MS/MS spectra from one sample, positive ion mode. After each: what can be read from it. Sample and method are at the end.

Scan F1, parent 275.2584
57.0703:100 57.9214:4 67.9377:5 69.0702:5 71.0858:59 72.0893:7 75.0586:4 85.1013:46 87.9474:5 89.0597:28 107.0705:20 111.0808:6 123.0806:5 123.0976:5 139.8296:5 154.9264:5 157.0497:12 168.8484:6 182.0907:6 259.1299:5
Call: [M+H]+ of C16H34O3; probably 2-(2-dodecoxyethoxy)ethanol, CCCCCCCCCCCCOCCOCCO or a near isomer. Class: Organooxygen compounds. tR 348 s.
Possible structures for C16H34O3 [M+H]+ (probability): 2-(2-dodecoxyethoxy)ethanol, CCCCCCCCCCCCOCCOCCO 0.74 | none of these 0.26
Peak formulas, by exact mass: 111.0808: C7H11O+ loss of C9H24O2 | 107.0705: C4H11O3+ loss of C12H24 | 85.1013: C6H13+ loss of C10H22O3 | 71.0858: C5H11+ | 69.0702: C5H9+ | 57.0703: C4H9+

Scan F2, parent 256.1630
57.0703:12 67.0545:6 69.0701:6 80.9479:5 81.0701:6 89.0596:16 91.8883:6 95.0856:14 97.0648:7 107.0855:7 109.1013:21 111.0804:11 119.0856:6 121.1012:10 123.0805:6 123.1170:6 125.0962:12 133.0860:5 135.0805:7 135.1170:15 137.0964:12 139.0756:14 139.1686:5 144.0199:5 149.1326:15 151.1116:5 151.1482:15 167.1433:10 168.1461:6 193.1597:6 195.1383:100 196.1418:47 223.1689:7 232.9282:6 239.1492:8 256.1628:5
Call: Fragments with one fitting formula: 133.0860 C6H13O3+, 89.0596 C4H9O2+, 69.0701 C5H9+, 57.0703 C4H9+. No formula scored well. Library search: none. tR 258 s.

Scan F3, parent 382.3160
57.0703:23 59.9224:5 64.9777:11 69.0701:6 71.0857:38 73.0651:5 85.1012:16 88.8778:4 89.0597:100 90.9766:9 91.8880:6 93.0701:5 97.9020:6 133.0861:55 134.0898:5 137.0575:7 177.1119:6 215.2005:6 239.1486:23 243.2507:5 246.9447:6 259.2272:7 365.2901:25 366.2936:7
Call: Tentatively 3,6,9,12,15-Pentaoxatetracosan-1-ol, CCCCCCCCCOCCOCCOCCOCCOCCO or a related isomer (C19H40O6, [M+NH4]+). Class: Organooxygen compounds. tR 303 s.
Possible structures for C19H40O6 [M+NH4]+ (probability): 3,6,9,12,15-Pentaoxatetracosan-1-ol, CCCCCCCCCOCCOCCOCCOCCOCCO 0.37 | CCC(C)CCCCCOCCOCCOCCOCCOCCO 0.07 | CCCCCCC(C)COCCOCCOCCOCCOCCO 0.07 | CCCC(C)CCCCOCCOCCOCCOCCOCCO 0.05 | CCCCCC(C)CCOCCOCCOCCOCCOCCO 0.05 | none of these 0.39
Peak formulas, by exact mass: 365.2901: C19H41O6+ loss of NH3 | 239.1486: C10H23O6+ loss of C9H21N | 177.1119: C8H17O4+ | 133.0861: C6H13O3+ | 93.0701: C7H9+ | 89.0597: C4H9O2+ | 85.1012: C6H13+ | 73.0651: C4H9O+ | 71.0857: C5H11+ | 69.0701: C5H9+ | 57.0703: C4H9+

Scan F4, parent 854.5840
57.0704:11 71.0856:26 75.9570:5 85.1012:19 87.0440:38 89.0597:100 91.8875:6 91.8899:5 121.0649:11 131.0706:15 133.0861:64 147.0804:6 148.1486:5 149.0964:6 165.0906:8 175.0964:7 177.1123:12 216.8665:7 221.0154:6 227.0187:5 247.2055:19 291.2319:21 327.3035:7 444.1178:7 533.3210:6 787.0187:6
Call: Tentatively CCCCCCCCCc1ccc(OCCOCCOCCOCCOCCOCCOCCOCCOCCOCCOCCOCCOCCOCCO)cc1 or a related isomer (C43H80O15, [M+NH4]+). tR 343 s.
Possible structures for C43H80O15 [M+NH4]+ (probability): CCCCCCCCCc1ccc(OCCOCCOCCOCCOCCOCCOCCOCCOCCOCCOCCOCCOCCOCCO)cc1 0.33 | CCC(C)CCC(CC)c1ccc(OCCOCCOCCOCCOCCOCCOCCOCCOCCOCCOCCOCCOCCOCCO)cc1 0.06 | CCCCCCC(C)(C)c1ccc(OCCOCCOCCOCCOCCOCCOCCOCCOCCOCCOCCOCCOCCOCCO)cc1 0.04 | none of these 0.57
Peak formulas, by exact mass: 291.2319: C19H31O2+ | 247.2055: C17H27O+ | 227.0187: C9H7O7+ | 177.1123: C8H17O4+ | 175.0964: C8H15O4+ | 165.0906: C10H13O2+ | 149.0964: C10H13O+ | 147.0804: C10H11O+ | 133.0861: C6H13O3+ | 131.0706: C6H11O3+ | 121.0649: C8H9O+ | 89.0597: C4H9O2+ | 87.0440: C4H7O2+ | 85.1012: C6H13+ | 71.0856: C5H11+ | 57.0704: C4H9+

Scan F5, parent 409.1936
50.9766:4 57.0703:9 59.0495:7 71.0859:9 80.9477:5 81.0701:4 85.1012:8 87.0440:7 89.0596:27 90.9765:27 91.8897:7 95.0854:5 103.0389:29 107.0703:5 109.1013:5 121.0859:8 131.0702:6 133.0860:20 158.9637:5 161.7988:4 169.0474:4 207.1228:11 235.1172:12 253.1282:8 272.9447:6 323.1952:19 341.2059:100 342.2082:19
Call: Fragments with one fitting formula: 133.0860 C6H13O3+, 131.0702 C6H11O3+, 121.0859 C5H13O3+, 103.0389 C4H7O3+, 95.0854 C7H11+, 89.0596 C4H9O2+, 87.0440 C4H7O2+, 85.1012 C6H13+, 71.0859 C5H11+, 59.0495 C3H7O+, 57.0703 C4H9+. No formula scored well. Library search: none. tR 327 s.

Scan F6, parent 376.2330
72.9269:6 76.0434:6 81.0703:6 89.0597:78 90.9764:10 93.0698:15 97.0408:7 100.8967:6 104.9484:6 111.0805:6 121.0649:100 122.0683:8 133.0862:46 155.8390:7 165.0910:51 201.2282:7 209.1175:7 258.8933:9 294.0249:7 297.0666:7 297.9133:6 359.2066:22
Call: [M+NH4]+ of C18H30O7, probably OCCOCCOCCOCCOCCOCCOc1ccccc1. Class: Phenol ethers. tR 212 s.
Possible structures for C18H30O7 [M+NH4]+ (probability): OCCOCCOCCOCCOCCOCCOc1ccccc1 0.75 | none of these 0.25
Peak formulas, by exact mass: 359.2066: C18H31O7+ loss of NH3 | 165.0910: C10H13O2+ (piece *CCOCCOc1ccccc1) | 133.0862: C6H13O3+ (piece *CCOCCOCCO) | 121.0649: C8H9O+ (piece *CCOc1ccccc1) | 111.0805: C7H11O+ | 93.0698: C7H9+ | 89.0597: C4H9O2+ (piece *CCOCCO) | 81.0703: C6H9+

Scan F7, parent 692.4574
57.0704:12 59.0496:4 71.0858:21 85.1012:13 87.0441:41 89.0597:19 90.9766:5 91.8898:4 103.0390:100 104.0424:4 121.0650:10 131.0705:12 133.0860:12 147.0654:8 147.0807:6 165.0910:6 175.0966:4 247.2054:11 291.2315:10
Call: Tentatively CCCCCCCCCc1ccc(OCCOCCOCCOCCOCCOCCOCCOCCOCCOCC(=O)O)cc1 or a related isomer (C35H62O12, [M+NH4]+). tR 349 s.
Possible structures for C35H62O12 [M+NH4]+ (probability): CCCCCCCCCc1ccc(OCCOCCOCCOCCOCCOCCOCCOCCOCCOCC(=O)O)cc1 0.42 | CCC(C)CCC(CC)c1ccc(OCCOCCOCCOCCOCCOCCOCCOCCOCCOCC(=O)O)cc1 0.06 | none of these 0.52
Peak formulas, by exact mass: 291.2315: C19H31O2+ | 247.2054: C17H27O+ | 175.0966: C8H15O4+ | 165.0910: C10H13O2+ | 147.0807: C10H11O+ | 147.0654: C6H11O4+ | 133.0860: C6H13O3+ | 131.0705: C6H11O3+ | 121.0650: C8H9O+ | 103.0390: C4H7O3+ | 89.0597: C4H9O2+ | 87.0441: C4H7O2+ | 85.1012: C6H13+ | 71.0858: C5H11+ | 59.0496: C3H7O+ | 57.0704: C4H9+

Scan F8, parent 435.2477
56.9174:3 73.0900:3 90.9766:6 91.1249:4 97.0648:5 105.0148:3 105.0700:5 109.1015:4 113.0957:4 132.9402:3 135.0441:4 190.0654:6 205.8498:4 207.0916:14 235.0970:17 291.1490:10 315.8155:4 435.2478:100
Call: Fragments with one fitting formula: 113.0957 C7H13O+, 109.1015 C8H13+, 105.0700 C8H9+, 97.0648 C6H9O+. No formula scored well. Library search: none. tR 271 s.

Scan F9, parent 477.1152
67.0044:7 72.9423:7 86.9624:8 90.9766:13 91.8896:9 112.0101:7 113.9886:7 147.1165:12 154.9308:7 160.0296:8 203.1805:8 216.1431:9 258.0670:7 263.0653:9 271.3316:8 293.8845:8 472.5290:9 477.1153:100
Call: Ion formula C24H22NaO9+; adduct and structure open. This ion alone may not settle the call. tR 203 s.

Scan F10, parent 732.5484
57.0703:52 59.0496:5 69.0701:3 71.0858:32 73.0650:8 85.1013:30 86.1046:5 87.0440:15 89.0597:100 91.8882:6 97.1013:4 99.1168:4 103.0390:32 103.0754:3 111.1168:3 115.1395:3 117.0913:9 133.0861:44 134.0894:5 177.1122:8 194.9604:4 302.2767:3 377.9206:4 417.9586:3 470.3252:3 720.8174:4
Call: C36H78NO13+; most likely C36H74O13 as [M+NH4]+. No structure assigned. Class: Organooxygen compounds. tR 338 s.
Possible structures for C36H74O13 [M+NH4]+ (probability): CCCCCCCCCCCCOCCOCCOCCOCCOCCOCCOCCOCCOCCOCCOCCOCCO 0.46 | none of these 0.54
Peak formulas, by exact mass: 177.1122: C8H17O4+ | 133.0861: C6H13O3+ | 117.0913: C6H13O2+ | 103.0390: C4H7O3+ | 99.1168: C7H15+ | 97.1013: C7H13+ | 89.0597: C4H9O2+ | 87.0440: C4H7O2+ | 85.1013: C6H13+ | 73.0650: C4H9O+ | 71.0858: C5H11+ | 59.0496: C3H7O+ | 57.0703: C4H9+

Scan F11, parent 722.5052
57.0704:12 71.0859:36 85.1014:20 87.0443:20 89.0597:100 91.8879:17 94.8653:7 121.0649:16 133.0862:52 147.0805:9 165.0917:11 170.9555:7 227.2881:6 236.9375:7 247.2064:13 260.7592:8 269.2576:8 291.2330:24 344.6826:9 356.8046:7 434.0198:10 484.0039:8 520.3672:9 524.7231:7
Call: Tentatively CCCCCCCCCc1ccc(OCCOCCOCCOCCOCCOCCOCCOCCOCCOCCOCCO)cc1 or a related isomer (C37H68O12, [M+NH4]+). Class: Phenol ethers. tR 347 s.
Possible structures for C37H68O12 [M+NH4]+ (probability): CCCCCCCCCc1ccc(OCCOCCOCCOCCOCCOCCOCCOCCOCCOCCOCCO)cc1 0.37 | CCCCCCC(C)(C)c1ccc(OCCOCCOCCOCCOCCOCCOCCOCCOCCOCCOCCO)cc1 0.11 | CCC(C)CCC(CC)c1ccc(OCCOCCOCCOCCOCCOCCOCCOCCOCCOCCOCCO)cc1 0.06 | none of these 0.46
Peak formulas, by exact mass: 247.2064: C17H27O+ | 165.0917: C10H13O2+ | 147.0805: C10H11O+ | 133.0862: C6H13O3+ | 121.0649: C8H9O+ | 89.0597: C4H9O2+ | 87.0443: C4H7O2+ | 85.1014: C6H13+ | 71.0859: C5H11+ | 57.0704: C4H9+

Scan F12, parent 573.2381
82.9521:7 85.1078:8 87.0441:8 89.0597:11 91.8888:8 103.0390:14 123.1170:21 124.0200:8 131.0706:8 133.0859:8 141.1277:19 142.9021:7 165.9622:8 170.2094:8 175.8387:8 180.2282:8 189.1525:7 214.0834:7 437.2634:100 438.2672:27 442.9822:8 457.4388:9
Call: C33H34FN2O6+; most likely C33H33FN2O6 as [M+H]+. No structure assigned. This scan alone may not settle the call. tR 276 s.
Peak formulas, by exact mass: 437.2634: C32H34F+ loss of CN2O6 | 141.1277: C9H17O+ | 131.0706: C6H11O3+ | 124.0200: C6H3FNO+ | 123.1170: C9H15+ | 103.0390: C4H7O3+ | 87.0441: C4H7O2+

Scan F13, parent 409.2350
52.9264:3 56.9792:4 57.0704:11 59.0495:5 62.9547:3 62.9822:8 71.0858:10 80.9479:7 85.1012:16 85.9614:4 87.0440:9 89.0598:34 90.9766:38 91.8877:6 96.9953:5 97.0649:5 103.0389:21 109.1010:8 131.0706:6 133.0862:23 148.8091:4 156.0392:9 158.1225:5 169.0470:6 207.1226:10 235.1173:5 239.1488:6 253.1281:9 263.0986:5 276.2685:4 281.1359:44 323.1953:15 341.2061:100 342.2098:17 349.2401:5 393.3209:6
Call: Best ion formula, uncertain: C21H38KO5+. This ion alone may not settle the call. tR 329 s.

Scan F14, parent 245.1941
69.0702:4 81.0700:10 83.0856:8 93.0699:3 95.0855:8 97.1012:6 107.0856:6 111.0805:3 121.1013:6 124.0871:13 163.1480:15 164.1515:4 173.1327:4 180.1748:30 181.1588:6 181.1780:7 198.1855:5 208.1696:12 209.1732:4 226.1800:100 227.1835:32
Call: C13H26NO3+; most likely C13H25NO3 as [M+H]+. No structure assigned. What was isolated is the M+1 isotope of that ion. tR 230 s.

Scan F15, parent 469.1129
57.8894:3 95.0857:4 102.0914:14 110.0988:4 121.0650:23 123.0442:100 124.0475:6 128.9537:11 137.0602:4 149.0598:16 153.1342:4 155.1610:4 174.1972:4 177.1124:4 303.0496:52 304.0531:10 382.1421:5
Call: Fragments with one fitting formula: 123.0442 C7H7O2+, 121.0650 C8H9O+, 102.0914 C5H12NO+. No formula scored well. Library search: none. tR 226 s.

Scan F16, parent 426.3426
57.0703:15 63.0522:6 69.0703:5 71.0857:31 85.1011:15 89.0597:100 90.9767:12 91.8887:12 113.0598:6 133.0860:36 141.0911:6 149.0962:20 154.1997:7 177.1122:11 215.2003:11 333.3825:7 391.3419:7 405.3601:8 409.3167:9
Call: Tentatively CCCCCCCCCOCCOCCOCCOCCOCCOCCO or a related isomer (C21H44O7, [M+NH4]+). Class: Organooxygen compounds. tR 304 s.
Possible structures for C21H44O7 [M+NH4]+ (probability): CCCCCCCCCOCCOCCOCCOCCOCCOCCO 0.37 | CC(C)CCCCCCOCCOCCOCCOCCOCCOCCO (in silico) 0.04 | none of these 0.59
Peak formulas, by exact mass: 409.3167: C21H45O7+ loss of NH3 | 215.2003: C13H27O2+ | 177.1122: C8H17O4+ | 149.0962: C10H13O+ | 141.0911: C8H13O2+ | 133.0860: C6H13O3+ | 113.0598: C6H9O2+ | 89.0597: C4H9O2+ | 85.1011: C6H13+ | 71.0857: C5H11+ | 69.0703: C5H9+ | 57.0703: C4H9+

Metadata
Sample origin: Homo sapiens
Mass spectrometer: Q Exactive
Preparation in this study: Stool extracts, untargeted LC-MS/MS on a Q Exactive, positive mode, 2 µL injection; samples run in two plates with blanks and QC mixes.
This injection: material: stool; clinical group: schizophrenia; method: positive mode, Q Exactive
Dataset: Schizophrenia and aging study
Repository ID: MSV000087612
